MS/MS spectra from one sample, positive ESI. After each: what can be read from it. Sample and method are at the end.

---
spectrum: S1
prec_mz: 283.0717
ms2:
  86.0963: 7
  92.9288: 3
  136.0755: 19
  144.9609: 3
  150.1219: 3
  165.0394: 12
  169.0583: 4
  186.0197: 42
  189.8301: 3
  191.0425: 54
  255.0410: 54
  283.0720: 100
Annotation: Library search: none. No confident formula. Mass differences fit C2H4 to 255.0410. Retention time: 297 s.

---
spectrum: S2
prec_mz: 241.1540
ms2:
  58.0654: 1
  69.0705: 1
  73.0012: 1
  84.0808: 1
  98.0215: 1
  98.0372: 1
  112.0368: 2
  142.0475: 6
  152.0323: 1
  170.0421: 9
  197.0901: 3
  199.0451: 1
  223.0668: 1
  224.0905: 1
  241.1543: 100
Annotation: Tentative composition C12H21N2O3+. This spectrum alone may not be enough to confirm it. Retention time: 289 s.

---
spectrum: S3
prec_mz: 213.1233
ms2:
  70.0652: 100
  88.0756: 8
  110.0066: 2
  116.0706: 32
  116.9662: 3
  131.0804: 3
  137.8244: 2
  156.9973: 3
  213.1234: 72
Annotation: [M+H]+ of C10H16N2O3; a weak lead is Pro-Pro, O=C(O)C1CCCN1C(=O)C1CCCN1 or something close to it. Likely class: Carboxylic acids and derivatives. Estimated probability 0.61. Retention time: 291 s.
Peak assignments: 213.1234 precursor; 116.0706 C5H10NO2+ (loss of C5H7NO); 88.0756 C4H10NO+; 70.0652 C4H8N+
Structure candidates for C10H16N2O3 [M+H]+, most likely first: Pro-Pro, O=C(O)C1CCCN1C(=O)C1CCCN1, p=61%; something else, p=39%

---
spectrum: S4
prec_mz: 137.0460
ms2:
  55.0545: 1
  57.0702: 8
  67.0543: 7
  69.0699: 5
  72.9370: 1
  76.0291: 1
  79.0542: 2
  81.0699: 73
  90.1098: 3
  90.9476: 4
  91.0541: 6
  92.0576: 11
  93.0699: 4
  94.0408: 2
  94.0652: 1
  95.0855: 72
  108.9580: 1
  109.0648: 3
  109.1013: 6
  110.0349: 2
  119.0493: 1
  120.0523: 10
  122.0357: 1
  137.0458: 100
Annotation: Ion C5H5N4O+, likely [M+H]+ of C5H4N4O; structure open. Retention time: 294 s.

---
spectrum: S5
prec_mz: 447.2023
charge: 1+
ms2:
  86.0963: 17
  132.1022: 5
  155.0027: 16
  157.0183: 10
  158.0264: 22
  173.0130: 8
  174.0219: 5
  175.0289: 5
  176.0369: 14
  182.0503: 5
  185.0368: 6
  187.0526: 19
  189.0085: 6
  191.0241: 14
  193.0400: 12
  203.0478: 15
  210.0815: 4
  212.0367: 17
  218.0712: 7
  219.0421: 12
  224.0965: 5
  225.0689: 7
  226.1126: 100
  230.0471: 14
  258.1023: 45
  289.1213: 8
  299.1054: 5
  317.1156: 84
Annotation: Likely iron adduct ion: FeC18H37N3O6+. Estimated probability 0.61. Retention time: 291 s.

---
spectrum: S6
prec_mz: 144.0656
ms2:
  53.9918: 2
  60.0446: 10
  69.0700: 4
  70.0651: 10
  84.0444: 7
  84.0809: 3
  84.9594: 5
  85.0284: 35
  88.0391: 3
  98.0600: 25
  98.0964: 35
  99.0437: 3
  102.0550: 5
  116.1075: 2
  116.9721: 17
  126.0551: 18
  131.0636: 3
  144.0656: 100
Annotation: Composition C6H10NO3+; not identified further. Estimated probability 0.98. Retention time: 285 s.
Peak assignments: 144.0656 precursor; 126.0551 C6H8NO2+ (loss of H2O); 102.0550 C4H8NO2+ (loss of C2H2O); 99.0437 C5H7O2+ (loss of CH3NO); 98.0600 C5H8NO+ (loss of CH2O2); 88.0391 C3H6NO2+ (loss of C3H4O); 85.0284 C4H5O2+ (loss of C2H5NO); 84.0444 C4H6NO+ (loss of C2H4O2); 70.0651 C4H8N+ (loss of C2H2O3); 69.0700 C5H9+ (loss of CHNO3); 60.0446 C2H6NO+ (loss of C4H4O2)

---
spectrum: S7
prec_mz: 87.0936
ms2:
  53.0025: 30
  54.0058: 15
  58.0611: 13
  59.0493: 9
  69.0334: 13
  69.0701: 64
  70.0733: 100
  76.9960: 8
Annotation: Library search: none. No confident formula. Retention time: 292 s.

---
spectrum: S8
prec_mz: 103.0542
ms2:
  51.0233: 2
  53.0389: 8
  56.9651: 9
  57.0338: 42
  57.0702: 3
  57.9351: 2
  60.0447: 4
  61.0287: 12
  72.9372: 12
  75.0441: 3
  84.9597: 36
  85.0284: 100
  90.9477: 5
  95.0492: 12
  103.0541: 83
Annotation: Composition C8H7+; not identified further. Another ion of the same compound would help confirm this. Retention time: 291 s.

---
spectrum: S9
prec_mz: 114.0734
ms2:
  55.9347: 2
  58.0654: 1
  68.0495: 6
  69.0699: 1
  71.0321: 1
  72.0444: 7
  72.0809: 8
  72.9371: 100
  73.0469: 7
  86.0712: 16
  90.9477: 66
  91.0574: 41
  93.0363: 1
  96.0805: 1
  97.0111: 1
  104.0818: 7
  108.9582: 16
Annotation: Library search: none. No confident formula. Retention time: 292 s.

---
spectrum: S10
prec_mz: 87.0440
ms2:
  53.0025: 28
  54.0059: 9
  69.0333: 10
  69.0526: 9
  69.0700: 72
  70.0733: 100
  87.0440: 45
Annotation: Ion C4H7O2+, likely [M+H]+ of C4H6O2; structure open. Retention time: 294 s.

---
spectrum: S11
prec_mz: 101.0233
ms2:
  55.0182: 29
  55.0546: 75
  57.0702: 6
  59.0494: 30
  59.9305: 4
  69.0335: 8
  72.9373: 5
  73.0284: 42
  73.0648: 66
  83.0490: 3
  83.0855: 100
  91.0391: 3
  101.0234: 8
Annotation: Tentative composition C4H5O3+. Much of the strong signal is not assigned to this ion. Retention time: 286 s.

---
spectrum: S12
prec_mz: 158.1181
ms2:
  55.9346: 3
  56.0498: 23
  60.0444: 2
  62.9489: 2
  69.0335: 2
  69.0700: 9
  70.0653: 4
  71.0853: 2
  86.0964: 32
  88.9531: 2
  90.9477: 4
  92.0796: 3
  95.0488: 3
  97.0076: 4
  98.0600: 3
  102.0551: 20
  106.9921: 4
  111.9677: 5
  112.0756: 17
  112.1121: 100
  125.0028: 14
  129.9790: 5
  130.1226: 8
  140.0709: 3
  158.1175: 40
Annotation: Ion C8H16NO2+, likely [M+H]+ of C8H15NO2; structure open. Estimated probability 0.84. Retention time: 286 s.
Peak assignments: 158.1175 precursor; 130.1226 C7H16NO+ (loss of CO); 112.1121 C7H14N+ (loss of CH2O2); 112.0756 C6H10NO+ (loss of C2H6O); 102.0551 C4H8NO2+ (loss of C4H8); 86.0964 C5H12N+ (loss of C3H4O2); 69.0700 C5H9+ (loss of C3H7NO2); 56.0498 C3H6N+
Structure candidates for C8H15NO2 [M+H]+, most likely first: 2-(ethenylamino)-4-methylpentanoic acid, C=CNC(CC(C)C)C(=O)O, p=12%; 2-methyl-4-(2-methylpropyl)-1,3-oxazolidin-5-one, CC(C)CC1NC(C)OC1=O, p=4%; something else, p=84%

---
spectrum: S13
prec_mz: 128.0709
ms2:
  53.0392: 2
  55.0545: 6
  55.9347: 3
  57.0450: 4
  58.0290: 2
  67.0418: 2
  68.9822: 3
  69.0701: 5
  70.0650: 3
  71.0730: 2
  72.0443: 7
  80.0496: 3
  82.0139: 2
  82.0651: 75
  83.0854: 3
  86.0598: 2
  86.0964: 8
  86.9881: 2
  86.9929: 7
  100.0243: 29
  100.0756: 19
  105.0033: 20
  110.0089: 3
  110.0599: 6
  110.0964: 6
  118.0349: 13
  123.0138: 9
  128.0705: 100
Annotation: Tentative composition C6H10NO2+. Estimated probability 0.72. Retention time: 290 s.
Peak assignments: 128.0705 precursor; 110.0599 C6H8NO+ (loss of H2O); 100.0756 C5H10NO+ (loss of CO); 82.0651 C5H8N+ (loss of CH2O2); 80.0496 C5H6N+ (loss of CH4O2); 72.0443 C3H6NO+ (loss of C3H4O); 69.0701 C5H9+ (loss of CHNO2); 55.0545 C4H7+ (loss of C2H3NO2)

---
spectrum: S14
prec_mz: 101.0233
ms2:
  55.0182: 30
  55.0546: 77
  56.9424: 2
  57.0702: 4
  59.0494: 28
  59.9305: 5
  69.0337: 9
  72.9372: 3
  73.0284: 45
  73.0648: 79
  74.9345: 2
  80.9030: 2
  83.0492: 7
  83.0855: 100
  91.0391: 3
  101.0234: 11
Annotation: Tentative composition C4H5O3+. Much of the strong signal is not assigned to this ion. Retention time: 293 s.

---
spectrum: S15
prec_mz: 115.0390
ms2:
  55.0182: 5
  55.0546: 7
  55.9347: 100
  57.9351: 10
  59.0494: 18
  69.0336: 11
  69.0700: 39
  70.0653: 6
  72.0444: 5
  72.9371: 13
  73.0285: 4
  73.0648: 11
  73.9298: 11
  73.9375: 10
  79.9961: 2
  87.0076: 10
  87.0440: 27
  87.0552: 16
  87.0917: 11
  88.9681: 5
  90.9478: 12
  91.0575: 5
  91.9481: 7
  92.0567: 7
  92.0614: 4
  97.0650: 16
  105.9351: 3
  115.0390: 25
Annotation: Ion C5H7O3+, likely [M+H]+ of C5H6O3; structure open. Much of the strong signal is not assigned to this ion. Retention time: 289 s.

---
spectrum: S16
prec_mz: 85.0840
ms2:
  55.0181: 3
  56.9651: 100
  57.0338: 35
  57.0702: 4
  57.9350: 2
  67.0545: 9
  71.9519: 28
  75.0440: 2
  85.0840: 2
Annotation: Composition C5H10N+; not identified further. What was isolated is the M+1 isotope of that ion. Retention time: 292 s.

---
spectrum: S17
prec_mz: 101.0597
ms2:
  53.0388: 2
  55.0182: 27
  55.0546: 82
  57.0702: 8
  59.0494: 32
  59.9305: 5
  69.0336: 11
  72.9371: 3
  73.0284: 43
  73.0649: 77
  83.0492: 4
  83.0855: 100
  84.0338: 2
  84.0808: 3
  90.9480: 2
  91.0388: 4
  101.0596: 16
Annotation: Ion C5H9O2+, likely [M+H]+ of C5H8O2; structure open. Estimated probability 0.80. Retention time: 292 s.
Peak assignments: 101.0596 precursor; 83.0492 C5H7O+ (loss of H2O); 73.0649 C4H9O+ (loss of CO); 73.0284 C3H5O2+ (loss of C2H4); 69.0336 C4H5O+ (loss of CH4O); 59.0494 C3H7O+ (loss of C2H2O); 57.0702 C4H9+ (loss of CO2); 55.0546 C4H7+ (loss of CH2O2); 55.0182 C3H3O+ (loss of C2H6O)
Structure candidates, most likely first: Ethyl lactate, CCOC(=O)C(C)O as [M+H-H2O]+, p=6%; Cyclobutanecarboxylic acid, O=C(O)C1CCC1 as [M+H]+, p=5%; Ethyl acrylate, C=CC(=O)OCC as [M+H]+, p=4%; something else, p=85%

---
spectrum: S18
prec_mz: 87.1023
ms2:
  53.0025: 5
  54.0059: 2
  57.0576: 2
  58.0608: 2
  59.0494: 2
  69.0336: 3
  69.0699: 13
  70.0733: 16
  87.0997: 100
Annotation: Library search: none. No confident formula. Retention time: 295 s.

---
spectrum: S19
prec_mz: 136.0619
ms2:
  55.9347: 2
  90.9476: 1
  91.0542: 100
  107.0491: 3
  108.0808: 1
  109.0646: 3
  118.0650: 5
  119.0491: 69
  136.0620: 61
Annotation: Composition C5H6N5+; not identified further. Retention time: 285 s.

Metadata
Source: Homo sapiens
Material: vaginal fluid
Method: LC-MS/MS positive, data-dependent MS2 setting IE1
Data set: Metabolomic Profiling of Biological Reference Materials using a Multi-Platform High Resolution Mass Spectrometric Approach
Keywords: Metabolomics, Biofluid
